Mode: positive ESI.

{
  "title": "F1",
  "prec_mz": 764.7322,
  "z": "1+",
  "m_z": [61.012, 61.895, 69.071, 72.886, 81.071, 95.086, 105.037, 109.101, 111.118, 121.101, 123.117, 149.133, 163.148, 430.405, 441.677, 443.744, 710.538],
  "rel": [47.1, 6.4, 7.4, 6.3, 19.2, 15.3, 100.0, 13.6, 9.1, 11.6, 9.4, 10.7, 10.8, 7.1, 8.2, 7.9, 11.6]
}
Fragments with one fitting formula: 149.133 C11H17+, 121.101 C9H13+, 111.118 C8H15+, 109.101 C8H13+, 95.086 C7H11+, 81.071 C6H9+. No confident formula. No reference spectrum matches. Elutes at 44.1 min.

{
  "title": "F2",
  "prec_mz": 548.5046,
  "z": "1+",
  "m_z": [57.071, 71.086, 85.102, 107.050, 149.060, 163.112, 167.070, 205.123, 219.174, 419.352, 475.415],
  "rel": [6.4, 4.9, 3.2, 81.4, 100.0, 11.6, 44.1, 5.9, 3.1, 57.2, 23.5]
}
Likely Irganox 1076, CCCCCCCCCCCCCCCCCCOC(=O)CCc1cc(C(C)(C)C)c(O)c(C(C)(C)C)c1 or a close isomer (C35H62O3, [M+NH4]+). Elutes at 44.1 min.
Annotated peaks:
205.123: C13H17O2+
167.070: C9H11O3+
163.112: C11H15O+
149.060: C9H9O2+
107.050: C7H7O+
71.086: C5H11+
57.071: C4H9+
Candidates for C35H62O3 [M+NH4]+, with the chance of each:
Irganox 1076, CCCCCCCCCCCCCCCCCCOC(=O)CCc1cc(C(C)(C)C)c(O)c(C(C)(C)C)c1 (0.73)
octadecyl 3-(2,3-ditert-butyl-4-hydroxyphenyl)propanoate, CCCCCCCCCCCCCCCCCCOC(=O)CCc1ccc(O)c(C(C)(C)C)c1C(C)(C)C (0.05)
none of these (0.22)

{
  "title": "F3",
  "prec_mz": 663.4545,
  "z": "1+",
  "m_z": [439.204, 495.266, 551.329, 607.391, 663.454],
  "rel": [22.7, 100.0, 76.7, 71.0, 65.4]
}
Likely Tris(2,4-di-tert-butylphenyl)phosphate, CC(C)(C)c1ccc(OP(=O)(Oc2ccc(C(C)(C)C)cc2C(C)(C)C)Oc2ccc(C(C)(C)C)cc2C(C)(C)C)c(C(C)(C)C)c1 (C42H63O4P, [M+H]+). Elutes at 44.1 min.

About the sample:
Organism or sample type: Halapricum desulfurican
MS platform: Q Exactive
Material: archaeal cells, intact polar lipids
Strain: HSR12-1
Data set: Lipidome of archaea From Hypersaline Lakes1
Tags: hypersaline lakes, lipids, archaea, sulfur-respiring haloarchaea
